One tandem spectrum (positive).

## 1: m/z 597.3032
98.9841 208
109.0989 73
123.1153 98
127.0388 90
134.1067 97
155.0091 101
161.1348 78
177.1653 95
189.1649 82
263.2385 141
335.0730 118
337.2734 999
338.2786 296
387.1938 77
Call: Probably LPI 18:2, C27H49O12P, as [M+H]+. Elutes at 8.6 min.
Fragment ions: 387.1938 C19H32O6P+ | 337.2734 C21H37O3+ | 335.0730 C9H20O11P+ | 155.0091 C3H8O5P+ | 127.0388 C6H7O3+ | 123.1153 C9H15+ | 98.9841 H4O4P+

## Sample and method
Source: Homo sapiens
Acquired on: maXis
Preparation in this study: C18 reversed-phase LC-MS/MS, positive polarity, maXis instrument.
Clinical group: inflammatory bowel disease
Material: stool
Method: C18 LC-MS/MS, positive mode, maXis
Data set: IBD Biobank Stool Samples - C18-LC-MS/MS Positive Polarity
